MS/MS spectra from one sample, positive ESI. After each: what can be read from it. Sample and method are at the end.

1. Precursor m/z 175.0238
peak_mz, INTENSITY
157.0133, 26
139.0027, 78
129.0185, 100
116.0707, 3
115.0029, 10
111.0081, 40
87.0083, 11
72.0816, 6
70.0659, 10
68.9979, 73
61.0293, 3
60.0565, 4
Fragments with one fitting formula: 157.0133 C6H5O5+, 129.0185 C5H5O4+, 115.0029 C4H3O4+, 111.0081 C5H3O3+. RT 16 s.

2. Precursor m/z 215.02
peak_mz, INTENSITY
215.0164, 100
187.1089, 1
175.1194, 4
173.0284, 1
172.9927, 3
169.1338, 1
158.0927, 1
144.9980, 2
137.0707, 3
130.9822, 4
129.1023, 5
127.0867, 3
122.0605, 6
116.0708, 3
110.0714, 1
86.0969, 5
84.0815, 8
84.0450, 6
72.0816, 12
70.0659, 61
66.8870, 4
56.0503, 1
No confident match or formula. RT 19 s.

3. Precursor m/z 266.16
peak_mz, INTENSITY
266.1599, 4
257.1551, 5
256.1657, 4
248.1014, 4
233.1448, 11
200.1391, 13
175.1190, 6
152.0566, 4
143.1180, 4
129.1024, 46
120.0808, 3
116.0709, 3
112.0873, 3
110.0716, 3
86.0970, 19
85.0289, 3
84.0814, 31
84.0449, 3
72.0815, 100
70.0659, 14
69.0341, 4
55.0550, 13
Fragments with one fitting formula: 129.1024 C6H13N2O+, 86.0970 C5H12N+, 84.0814 C5H10N+. Possible markers: 86.0970 (leucine or isoleucine immonium), 84.0814 (lysine or pipecolate immonium). RT 31 s.

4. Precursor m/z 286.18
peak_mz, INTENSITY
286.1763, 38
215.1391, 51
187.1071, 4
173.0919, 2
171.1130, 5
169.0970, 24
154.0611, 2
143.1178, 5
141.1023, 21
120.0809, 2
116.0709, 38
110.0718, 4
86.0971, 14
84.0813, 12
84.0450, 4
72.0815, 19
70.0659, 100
Fragments with one fitting formula: 116.0709 C5H10NO2+, 84.0813 C5H10N+. RT 41 s.

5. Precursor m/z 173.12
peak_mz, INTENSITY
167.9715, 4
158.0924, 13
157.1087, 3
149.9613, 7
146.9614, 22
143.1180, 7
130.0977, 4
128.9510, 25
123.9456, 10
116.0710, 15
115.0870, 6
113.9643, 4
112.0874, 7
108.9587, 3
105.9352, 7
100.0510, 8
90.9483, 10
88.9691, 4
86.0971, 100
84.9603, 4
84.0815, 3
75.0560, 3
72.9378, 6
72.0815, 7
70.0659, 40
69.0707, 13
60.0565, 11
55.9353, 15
No confident match or formula. RT 23 s.

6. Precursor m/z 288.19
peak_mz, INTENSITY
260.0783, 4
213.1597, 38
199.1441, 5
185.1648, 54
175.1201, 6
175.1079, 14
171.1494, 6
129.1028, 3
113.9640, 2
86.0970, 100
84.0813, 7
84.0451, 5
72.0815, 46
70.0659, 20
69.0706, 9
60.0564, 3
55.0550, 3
Fragments with one fitting formula: 171.1494 C9H19N2O+, 86.0970 C5H12N+, 84.0813 C5H10N+. Possible markers: 86.0970 (leucine or isoleucine immonium). RT 38 s.

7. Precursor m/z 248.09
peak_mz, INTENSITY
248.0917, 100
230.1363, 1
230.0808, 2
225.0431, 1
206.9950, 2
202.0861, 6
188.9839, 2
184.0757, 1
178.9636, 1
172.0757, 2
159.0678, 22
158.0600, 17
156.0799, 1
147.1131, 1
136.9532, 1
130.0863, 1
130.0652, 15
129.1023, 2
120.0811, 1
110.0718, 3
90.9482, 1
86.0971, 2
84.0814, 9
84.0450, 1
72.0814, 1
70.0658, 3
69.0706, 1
Fragments with one fitting formula: 172.0757 C11H10NO+, 158.0600 C10H8NO+, 130.0652 C9H8N+, 129.1023 C6H13N2O+, 120.0811 C8H10N+, 110.0718 C5H8N3+, 86.0971 C5H12N+, 84.0814 C5H10N+. Possible markers: 130.0652 (indole methylene), 110.0718 (histidine immonium), 84.0814 (lysine or pipecolate immonium). RT 26 s.

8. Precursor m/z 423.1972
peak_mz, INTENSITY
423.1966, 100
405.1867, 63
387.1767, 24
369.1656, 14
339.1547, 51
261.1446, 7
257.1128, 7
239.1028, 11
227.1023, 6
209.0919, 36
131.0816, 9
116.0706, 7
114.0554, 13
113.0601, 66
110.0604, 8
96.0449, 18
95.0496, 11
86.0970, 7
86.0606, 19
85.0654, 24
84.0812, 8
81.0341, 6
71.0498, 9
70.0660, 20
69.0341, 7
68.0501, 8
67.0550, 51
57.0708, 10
Fragments with one fitting formula: 131.0816 C5H11N2O2+, 116.0706 C5H10NO2+, 114.0554 C5H8NO2+, 113.0601 C6H9O2+, 110.0604 C6H8NO+, 96.0449 C5H6NO+, 95.0496 C6H7O+, 86.0970 C5H12N+, 86.0606 C4H8NO+, 85.0654 C5H9O+, 84.0812 C5H10N+, 81.0341 C5H5O+, 69.0341 C4H5O+. RT 25 s.

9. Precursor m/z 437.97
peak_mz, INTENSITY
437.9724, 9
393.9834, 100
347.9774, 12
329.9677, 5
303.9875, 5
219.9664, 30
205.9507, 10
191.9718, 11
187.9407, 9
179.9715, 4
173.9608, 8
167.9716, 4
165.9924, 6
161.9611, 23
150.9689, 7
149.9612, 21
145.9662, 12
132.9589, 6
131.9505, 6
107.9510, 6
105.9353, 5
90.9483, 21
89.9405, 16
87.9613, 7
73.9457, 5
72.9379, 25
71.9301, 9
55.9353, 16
Likely inorganic or metal-containing ion. RT 15 s.

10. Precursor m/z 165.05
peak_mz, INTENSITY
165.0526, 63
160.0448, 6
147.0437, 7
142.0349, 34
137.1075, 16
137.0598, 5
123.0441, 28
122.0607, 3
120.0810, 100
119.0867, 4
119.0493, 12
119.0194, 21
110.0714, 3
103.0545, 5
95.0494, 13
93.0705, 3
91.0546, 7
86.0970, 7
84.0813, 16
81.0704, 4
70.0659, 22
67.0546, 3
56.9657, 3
Fragments with one fitting formula: 103.0545 C8H7+, 91.0546 C7H7+. RT 31 s.

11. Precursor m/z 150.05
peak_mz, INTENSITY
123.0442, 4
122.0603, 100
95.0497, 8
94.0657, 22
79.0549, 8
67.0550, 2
Unassigned. RT 28 s.

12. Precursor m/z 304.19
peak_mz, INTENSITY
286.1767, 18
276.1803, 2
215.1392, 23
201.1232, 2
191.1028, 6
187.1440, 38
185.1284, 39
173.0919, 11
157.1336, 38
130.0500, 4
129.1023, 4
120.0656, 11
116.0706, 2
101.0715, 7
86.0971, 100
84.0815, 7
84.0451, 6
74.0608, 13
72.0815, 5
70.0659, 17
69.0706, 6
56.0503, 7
Fragments with one fitting formula: 157.1336 C8H17N2O+, 120.0656 C4H10NO3+, 101.0715 C4H9N2O+, 86.0971 C5H12N+. Possible markers: 86.0971 (leucine or isoleucine immonium). RT 41 s.

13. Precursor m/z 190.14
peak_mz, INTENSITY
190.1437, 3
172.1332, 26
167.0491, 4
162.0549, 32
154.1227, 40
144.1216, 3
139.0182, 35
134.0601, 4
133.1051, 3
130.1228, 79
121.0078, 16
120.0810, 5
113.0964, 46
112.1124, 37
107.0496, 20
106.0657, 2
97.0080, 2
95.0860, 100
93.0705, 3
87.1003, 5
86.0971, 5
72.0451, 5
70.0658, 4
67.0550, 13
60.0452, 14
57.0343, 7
No confident match or formula. RT 41 s.

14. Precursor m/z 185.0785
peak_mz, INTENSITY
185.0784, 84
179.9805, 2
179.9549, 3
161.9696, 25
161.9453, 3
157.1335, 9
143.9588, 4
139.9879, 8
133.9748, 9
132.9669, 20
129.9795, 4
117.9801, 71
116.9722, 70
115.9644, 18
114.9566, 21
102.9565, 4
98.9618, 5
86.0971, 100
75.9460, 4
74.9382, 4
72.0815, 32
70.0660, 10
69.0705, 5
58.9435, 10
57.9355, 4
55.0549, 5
Not annotated. RT 41 s.

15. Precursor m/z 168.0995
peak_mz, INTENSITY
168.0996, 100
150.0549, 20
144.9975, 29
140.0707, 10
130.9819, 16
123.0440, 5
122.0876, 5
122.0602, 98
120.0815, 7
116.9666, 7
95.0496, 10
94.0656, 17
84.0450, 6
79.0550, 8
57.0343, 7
Fragments with one fitting formula: 122.0602 C7H8NO+, 94.0656 C6H8N+. RT 42 s.

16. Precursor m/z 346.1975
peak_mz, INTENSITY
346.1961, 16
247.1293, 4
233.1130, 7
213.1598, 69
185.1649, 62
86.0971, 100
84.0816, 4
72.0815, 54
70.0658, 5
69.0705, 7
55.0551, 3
Fragments with one fitting formula: 86.0971 C5H12N+, 69.0705 C5H9+. Possible markers: 86.0971 (leucine or isoleucine immonium). RT 43 s.

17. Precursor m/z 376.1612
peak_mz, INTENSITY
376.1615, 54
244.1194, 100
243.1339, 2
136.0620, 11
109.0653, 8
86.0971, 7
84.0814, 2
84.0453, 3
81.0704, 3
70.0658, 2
Fragments with one fitting formula: 136.0620 C5H6N5+, 109.0653 C7H9O+, 86.0971 C5H12N+. RT 29 s.

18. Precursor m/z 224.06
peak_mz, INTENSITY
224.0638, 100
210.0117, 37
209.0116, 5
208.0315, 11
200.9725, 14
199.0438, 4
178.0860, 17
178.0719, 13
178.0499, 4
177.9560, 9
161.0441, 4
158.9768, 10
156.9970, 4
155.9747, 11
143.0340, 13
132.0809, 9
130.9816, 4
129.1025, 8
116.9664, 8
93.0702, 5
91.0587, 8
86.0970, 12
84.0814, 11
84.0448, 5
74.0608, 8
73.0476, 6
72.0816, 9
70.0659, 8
Fragments with one fitting formula: 132.0809 C9H10N+, 93.0702 C7H9+, 86.0970 C5H12N+, 84.0814 C5H10N+, 84.0448 C4H6NO+. Possible markers: 86.0970 (leucine or isoleucine immonium), 84.0814 (lysine or pipecolate immonium). RT 33 s.

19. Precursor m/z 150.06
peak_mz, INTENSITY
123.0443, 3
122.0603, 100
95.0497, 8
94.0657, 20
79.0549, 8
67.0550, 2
Unknown. RT 32 s.

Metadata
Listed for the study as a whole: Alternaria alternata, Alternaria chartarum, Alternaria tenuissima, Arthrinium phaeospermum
Instrument: Q Exactive Plus
Study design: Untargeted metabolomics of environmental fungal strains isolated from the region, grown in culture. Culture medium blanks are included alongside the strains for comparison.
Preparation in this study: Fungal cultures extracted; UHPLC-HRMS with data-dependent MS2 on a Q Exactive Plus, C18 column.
Method: UHPLC-HRMS ddMS2 C18 Q Exactive Plus
Dataset: environmental fungi dataset 01
